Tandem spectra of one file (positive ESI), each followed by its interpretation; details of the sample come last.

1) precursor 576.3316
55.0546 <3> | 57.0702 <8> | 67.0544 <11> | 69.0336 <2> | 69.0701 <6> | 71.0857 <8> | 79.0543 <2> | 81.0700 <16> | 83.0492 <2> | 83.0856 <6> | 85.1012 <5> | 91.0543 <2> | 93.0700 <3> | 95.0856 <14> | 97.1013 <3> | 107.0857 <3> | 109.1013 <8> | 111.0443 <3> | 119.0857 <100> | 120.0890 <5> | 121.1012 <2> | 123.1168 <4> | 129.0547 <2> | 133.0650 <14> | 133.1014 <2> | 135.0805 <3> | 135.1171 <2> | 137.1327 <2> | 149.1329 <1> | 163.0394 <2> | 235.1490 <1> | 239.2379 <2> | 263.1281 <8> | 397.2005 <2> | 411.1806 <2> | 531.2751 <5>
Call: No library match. Tentative formulas, best first: C35H46NO6+ 0.58. Assuming C35H46NO6+: main product ions: 531.2751 C33H39O6+, 263.1281 C15H19O4+, 133.0650 C9H9O+, 123.1168 C9H15+, 119.0857 C9H11+, 109.1013 C8H13+, 95.0856 C7H11+, 85.1012 C6H13+, 83.0856 C6H11+, 81.0700 C6H9+, 71.0857 C5H11+, 69.0701 C5H9+, 67.0544 C5H7+, 57.0702 C4H9+. It comes off at 8.2 min.

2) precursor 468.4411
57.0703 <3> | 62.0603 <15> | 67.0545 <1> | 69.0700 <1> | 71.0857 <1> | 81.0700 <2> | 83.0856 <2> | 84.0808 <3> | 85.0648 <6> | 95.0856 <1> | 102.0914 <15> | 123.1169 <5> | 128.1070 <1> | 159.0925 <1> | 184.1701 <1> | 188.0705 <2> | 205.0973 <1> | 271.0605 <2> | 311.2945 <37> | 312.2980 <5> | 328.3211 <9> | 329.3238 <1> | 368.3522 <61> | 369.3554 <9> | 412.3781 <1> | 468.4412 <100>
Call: [M+H]+ of C29H57NO3; probably CCCCCCCCCCCCCCCCCC(=O)OCCN1C(C)(C)CC(O)CC1(C)C or a near isomer. Likely class: Fatty Acyls. It comes off at 8.2 min.
Peak assignments: 468.4412 C29H58NO3+ precursor | 368.3522 C23H46NO2+ | 328.3211 C20H42NO2+ | 311.2945 C20H39O2+ | 123.1169 C9H15+ | 102.0914 C5H12NO+ | 85.0648 C5H9O+ | 84.0808 C5H10N+ | 62.0603 C2H8NO+ | 57.0703 C4H9+
Candidates for C29H57NO3 [M+H]+, with the chance of each: CCCCCCCCCCCCCCCCCC(=O)OCCN1C(C)(C)CC(O)CC1(C)C (71%) | not listed (29%)

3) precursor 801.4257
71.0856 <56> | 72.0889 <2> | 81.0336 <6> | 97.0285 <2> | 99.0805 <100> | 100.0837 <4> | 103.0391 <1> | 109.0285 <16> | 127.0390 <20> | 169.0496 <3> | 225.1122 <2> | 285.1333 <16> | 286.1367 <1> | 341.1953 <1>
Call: Best ion formula, uncertain: C40H65O16+. It comes off at 8.2 min.
Peak assignments: 285.1333 C14H21O6+ | 127.0390 C6H7O3+ | 109.0285 C6H5O2+ | 99.0805 C6H11O+ | 81.0336 C5H5O+ | 71.0856 C5H11+

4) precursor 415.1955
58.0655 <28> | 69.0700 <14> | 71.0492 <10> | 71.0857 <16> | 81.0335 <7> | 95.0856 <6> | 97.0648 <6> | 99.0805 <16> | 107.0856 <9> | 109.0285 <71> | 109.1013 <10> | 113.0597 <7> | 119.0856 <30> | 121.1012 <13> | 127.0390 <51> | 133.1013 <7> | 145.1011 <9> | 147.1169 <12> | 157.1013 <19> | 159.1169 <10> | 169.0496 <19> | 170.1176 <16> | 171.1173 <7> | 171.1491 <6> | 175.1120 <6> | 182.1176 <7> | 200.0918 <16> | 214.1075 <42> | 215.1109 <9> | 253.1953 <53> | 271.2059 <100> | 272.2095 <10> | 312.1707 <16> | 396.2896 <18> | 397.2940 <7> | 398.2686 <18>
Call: Best ion formula, uncertain: C19H28N4NaO5+. This spectrum alone may not be enough to confirm it. It comes off at 8.2 min.
Peak assignments: 312.1707 C18H22N3O2+ | 214.1075 C10H16NO4+ | 200.0918 C9H14NO4+ | 182.1176 C10H16NO2+ | 175.1120 C12H15O+ | 171.1491 C9H19N2O+ | 171.1173 C13H15+ | 170.1176 C9H16NO2+ | 169.0496 C8H9O4+ | 159.1169 C12H15+ | 157.1013 C12H13+ | 147.1169 C11H15+ | 145.1011 C11H13+ | 133.1013 C10H13+ | 127.0390 C6H7O3+ | 119.0856 C9H11+ | 113.0597 C6H9O2+ | 109.1013 C8H13+ | 109.0285 C6H5O2+ | 107.0856 C8H11+ | 99.0805 C6H11O+ | 97.0648 C6H9O+ | 95.0856 C7H11+ | 81.0335 C5H5O+ | 71.0857 C5H11+ | 71.0492 C4H7O+ | 69.0700 C5H9+ | 58.0655 C3H8N+

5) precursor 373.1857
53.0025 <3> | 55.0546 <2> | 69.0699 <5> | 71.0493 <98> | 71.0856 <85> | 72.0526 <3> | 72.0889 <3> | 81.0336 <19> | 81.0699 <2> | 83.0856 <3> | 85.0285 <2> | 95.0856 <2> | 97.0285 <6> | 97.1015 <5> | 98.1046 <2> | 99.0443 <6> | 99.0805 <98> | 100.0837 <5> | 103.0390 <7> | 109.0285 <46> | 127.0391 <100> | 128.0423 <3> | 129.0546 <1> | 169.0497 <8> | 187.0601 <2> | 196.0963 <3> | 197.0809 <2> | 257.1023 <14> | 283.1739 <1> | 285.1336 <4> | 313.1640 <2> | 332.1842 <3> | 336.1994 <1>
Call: Best ion formula, uncertain: C18H29O8+. It comes off at 8.2 min.
Peak assignments: 257.1023 C12H17O6+ | 169.0497 C8H9O4+ | 127.0391 C6H7O3+ | 109.0285 C6H5O2+ | 103.0390 C4H7O3+ | 99.0805 C6H11O+ | 99.0443 C5H7O2+ | 97.1015 C7H13+ | 97.0285 C5H5O2+ | 81.0336 C5H5O+ | 71.0856 C5H11+ | 71.0493 C4H7O+ | 69.0699 C5H9+

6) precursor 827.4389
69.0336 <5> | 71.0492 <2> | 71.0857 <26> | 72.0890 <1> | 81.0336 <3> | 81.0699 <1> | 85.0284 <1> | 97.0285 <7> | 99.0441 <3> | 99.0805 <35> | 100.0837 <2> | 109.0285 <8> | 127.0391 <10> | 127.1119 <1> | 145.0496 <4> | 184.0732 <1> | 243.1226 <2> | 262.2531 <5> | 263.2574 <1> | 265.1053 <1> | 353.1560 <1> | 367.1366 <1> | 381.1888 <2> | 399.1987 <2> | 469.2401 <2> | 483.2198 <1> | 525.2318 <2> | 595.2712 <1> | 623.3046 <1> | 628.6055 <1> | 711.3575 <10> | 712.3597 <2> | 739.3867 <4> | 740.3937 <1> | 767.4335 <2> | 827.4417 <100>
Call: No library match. No formula scored well. Low-mass fragments fit 145.0496 C6H9O4+, 127.0391 C6H7O3+, 109.0285 C6H5O2+, 99.0805 C6H11O+, 99.0441 C5H7O2+, 97.0285 C5H5O2+, 81.0336 C5H5O+, 71.0857 C5H11+, 71.0492 C4H7O+, 69.0336 C4H5O+. It comes off at 8.2 min.

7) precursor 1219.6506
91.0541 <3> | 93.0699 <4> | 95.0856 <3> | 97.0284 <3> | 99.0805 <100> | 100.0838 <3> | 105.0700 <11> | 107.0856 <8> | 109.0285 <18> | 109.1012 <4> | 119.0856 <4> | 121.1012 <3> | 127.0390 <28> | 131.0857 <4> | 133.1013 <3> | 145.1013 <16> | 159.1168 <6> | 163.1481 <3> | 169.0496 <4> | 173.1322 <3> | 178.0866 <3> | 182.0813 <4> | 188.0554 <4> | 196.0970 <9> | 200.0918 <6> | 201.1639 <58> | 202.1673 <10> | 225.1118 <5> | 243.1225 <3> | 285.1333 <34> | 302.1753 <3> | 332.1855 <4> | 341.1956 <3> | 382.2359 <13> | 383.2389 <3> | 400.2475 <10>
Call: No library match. No formula scored well. Low-mass fragments fit 159.1168 C12H15+, 145.1013 C11H13+, 127.0390 C6H7O3+, 109.0285 C6H5O2+, 107.0856 C8H11+, 105.0700 C8H9+, 99.0805 C6H11O+. It comes off at 8.2 min.

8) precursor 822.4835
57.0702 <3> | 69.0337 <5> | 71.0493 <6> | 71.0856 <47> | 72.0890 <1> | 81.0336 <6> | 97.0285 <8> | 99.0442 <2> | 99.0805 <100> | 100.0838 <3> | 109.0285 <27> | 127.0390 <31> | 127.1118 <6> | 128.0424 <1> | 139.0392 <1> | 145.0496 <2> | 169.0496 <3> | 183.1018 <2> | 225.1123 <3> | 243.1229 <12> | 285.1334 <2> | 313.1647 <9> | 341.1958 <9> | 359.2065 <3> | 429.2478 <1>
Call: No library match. No formula scored well. Low-mass fragments fit 127.1118 C8H15O+, 127.0390 C6H7O3+, 109.0285 C6H5O2+, 99.0805 C6H11O+, 97.0285 C5H5O2+, 81.0336 C5H5O+, 71.0856 C5H11+, 71.0493 C4H7O+, 69.0337 C4H5O+. It comes off at 8.2 min.

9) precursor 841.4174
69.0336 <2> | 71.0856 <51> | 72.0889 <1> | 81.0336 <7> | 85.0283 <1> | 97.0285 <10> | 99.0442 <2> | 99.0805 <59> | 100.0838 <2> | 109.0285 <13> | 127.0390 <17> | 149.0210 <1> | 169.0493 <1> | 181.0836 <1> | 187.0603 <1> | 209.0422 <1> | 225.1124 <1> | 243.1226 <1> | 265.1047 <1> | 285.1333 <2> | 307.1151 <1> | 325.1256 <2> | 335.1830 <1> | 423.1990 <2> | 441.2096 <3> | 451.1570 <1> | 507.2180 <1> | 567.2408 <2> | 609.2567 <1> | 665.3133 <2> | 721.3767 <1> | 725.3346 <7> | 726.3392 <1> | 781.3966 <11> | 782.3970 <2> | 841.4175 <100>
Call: Best ion formula, uncertain: C40H66NaO17+. It comes off at 8.2 min.
Peak assignments: 841.4175 C40H66NaO17+ precursor | 781.3966 C38H62NaO15+ | 725.3346 C34H54NaO15+ | 441.2096 C20H34NaO9+ | 127.0390 C6H7O3+ | 109.0285 C6H5O2+ | 99.0805 C6H11O+ | 97.0285 C5H5O2+ | 81.0336 C5H5O+ | 71.0856 C5H11+

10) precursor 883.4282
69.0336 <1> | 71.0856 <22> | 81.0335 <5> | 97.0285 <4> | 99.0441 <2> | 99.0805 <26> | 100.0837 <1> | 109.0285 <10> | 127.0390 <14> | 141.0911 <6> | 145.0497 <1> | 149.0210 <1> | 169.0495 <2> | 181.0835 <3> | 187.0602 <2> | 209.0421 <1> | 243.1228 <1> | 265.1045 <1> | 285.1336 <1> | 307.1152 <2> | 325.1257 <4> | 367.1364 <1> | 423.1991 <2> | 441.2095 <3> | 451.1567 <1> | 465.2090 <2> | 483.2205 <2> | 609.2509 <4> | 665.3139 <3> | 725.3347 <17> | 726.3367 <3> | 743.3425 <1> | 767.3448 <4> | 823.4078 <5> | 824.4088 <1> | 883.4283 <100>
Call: Best ion formula, uncertain: C42H68NaO18+. A better scan would help confirm this. It comes off at 8.2 min.
Peak assignments: 883.4283 C42H68NaO18+ precursor | 823.4078 C40H64NaO16+ | 767.3448 C36H56NaO16+ | 725.3347 C34H54NaO15+ | 665.3139 C32H50NaO13+ | 609.2509 C28H42NaO13+ | 483.2205 C22H36NaO10+ | 465.2090 C22H34NaO9+ | 451.1567 C20H28NaO10+ | 441.2095 C20H34NaO9+ | 423.1991 C20H32NaO8+ | 325.1257 C14H22NaO7+ | 307.1152 C14H20NaO6+ | 285.1336 C14H21O6+ | 243.1228 C12H19O5+ | 209.0421 C8H10NaO5+ | 187.0602 C8H11O5+ | 181.0835 C8H14NaO3+ | 169.0495 C8H9O4+ | 145.0497 C6H9O4+ | 141.0911 C8H13O2+ | 127.0390 C6H7O3+ | 109.0285 C6H5O2+ | 99.0805 C6H11O+ | 99.0441 C5H7O2+ | 97.0285 C5H5O2+ | 81.0335 C5H5O+ | 71.0856 C5H11+ | 69.0336 C4H5O+

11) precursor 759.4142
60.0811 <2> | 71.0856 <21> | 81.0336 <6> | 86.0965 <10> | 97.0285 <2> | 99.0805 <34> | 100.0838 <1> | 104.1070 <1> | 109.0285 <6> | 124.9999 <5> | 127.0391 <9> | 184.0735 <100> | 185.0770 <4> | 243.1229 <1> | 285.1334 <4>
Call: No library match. No formula scored well. Low-mass fragments fit 127.0391 C6H7O3+, 109.0285 C6H5O2+, 99.0805 C6H11O+, 86.0965 C5H12N+, 81.0336 C5H5O+, 71.0856 C5H11+. It comes off at 8.2 min.

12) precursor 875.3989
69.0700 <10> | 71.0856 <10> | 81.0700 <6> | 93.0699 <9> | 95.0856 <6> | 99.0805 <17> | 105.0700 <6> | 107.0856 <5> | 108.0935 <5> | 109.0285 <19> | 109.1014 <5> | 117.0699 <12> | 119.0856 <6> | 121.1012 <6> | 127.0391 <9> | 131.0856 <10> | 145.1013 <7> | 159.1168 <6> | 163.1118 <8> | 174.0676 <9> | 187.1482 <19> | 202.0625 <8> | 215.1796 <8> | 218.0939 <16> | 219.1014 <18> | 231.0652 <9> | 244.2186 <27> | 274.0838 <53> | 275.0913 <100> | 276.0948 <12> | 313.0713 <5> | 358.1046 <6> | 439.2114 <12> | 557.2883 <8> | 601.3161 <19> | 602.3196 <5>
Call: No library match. No formula scored well. Low-mass fragments fit 163.1118 C11H15O+, 159.1168 C12H15+, 145.1013 C11H13+, 131.0856 C10H11+, 127.0391 C6H7O3+, 119.0856 C9H11+, 117.0699 C9H9+, 109.1014 C8H13+, 109.0285 C6H5O2+, 107.0856 C8H11+, 105.0700 C8H9+, 99.0805 C6H11O+, 95.0856 C7H11+, 93.0699 C7H9+, 81.0700 C6H9+, 71.0856 C5H11+, 69.0700 C5H9+. It comes off at 8.2 min.

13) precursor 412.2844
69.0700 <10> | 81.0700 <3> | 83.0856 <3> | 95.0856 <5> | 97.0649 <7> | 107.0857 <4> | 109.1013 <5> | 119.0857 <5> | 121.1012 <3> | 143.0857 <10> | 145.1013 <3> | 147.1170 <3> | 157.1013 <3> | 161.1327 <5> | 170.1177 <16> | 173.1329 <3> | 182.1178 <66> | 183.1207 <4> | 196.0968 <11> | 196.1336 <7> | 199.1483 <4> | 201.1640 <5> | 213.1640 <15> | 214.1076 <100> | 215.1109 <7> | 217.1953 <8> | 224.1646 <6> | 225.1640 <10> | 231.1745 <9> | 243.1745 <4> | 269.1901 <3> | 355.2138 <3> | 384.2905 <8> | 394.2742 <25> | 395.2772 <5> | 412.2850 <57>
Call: Composition C26H38NO3+; not identified further. Likely class: Prenol lipids. It comes off at 8.3 min.
Peak assignments: 412.2850 C26H38NO3+ precursor | 394.2742 C26H36NO2+ | 384.2905 C25H38NO2+ | 243.1745 C17H23O+ | 231.1745 C16H23O+ | 225.1640 C17H21+ | 224.1646 C13H22NO2+ | 217.1953 C16H25+ | 213.1640 C16H21+ | 201.1640 C15H21+ | 196.1336 C11H18NO2+ | 196.0968 C10H14NO3+ | 182.1178 C10H16NO2+ | 170.1177 C9H16NO2+ | 161.1327 C12H17+ | 143.0857 C11H11+ | 119.0857 C9H11+ | 109.1013 C8H13+ | 97.0649 C6H9O+ | 95.0856 C7H11+ | 69.0700 C5H9+

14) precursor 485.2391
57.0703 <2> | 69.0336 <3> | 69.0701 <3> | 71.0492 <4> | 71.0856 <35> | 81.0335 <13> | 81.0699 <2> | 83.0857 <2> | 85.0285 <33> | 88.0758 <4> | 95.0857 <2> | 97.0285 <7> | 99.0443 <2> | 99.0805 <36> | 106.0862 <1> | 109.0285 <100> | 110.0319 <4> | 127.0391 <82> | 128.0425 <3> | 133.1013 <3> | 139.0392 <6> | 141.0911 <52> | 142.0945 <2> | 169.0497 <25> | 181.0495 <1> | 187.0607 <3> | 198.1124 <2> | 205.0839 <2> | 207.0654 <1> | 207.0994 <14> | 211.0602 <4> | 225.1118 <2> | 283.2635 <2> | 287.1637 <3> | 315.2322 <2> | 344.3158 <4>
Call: Best ion formula, uncertain: C24H37O10+. It comes off at 8.2 min.
Peak assignments: 169.0497 C8H9O4+ | 141.0911 C8H13O2+ | 139.0392 C7H7O3+ | 127.0391 C6H7O3+ | 109.0285 C6H5O2+ | 99.0805 C6H11O+ | 97.0285 C5H5O2+ | 85.0285 C4H5O2+ | 81.0335 C5H5O+ | 71.0856 C5H11+

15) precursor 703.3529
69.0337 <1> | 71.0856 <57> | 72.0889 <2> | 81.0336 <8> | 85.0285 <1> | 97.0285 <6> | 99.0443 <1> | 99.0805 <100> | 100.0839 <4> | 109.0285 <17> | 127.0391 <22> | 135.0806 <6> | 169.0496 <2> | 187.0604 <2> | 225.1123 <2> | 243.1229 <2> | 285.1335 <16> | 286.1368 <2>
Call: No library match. Tentative formulas, best first: C34H55O15+ 0.69. Top candidate: [M+H]+ of C34H54O15. Assuming C34H55O15+: peaks explained: 285.1335 C14H21O6+, 135.0806 C9H11O+, 127.0391 C6H7O3+, 109.0285 C6H5O2+, 99.0805 C6H11O+, 97.0285 C5H5O2+, 81.0336 C5H5O+, 71.0856 C5H11+. It comes off at 8.2 min.

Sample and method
Organism: Alternaria
MS platform: Q Exactive
Time: 3 weeks
Material: fungal culture extract
Method: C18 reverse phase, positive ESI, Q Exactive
Extract: ethyl acetate
Study: Chemical and Genetic Fungal Diversity
Tags: LCMS, ALTERNARIA
Accession: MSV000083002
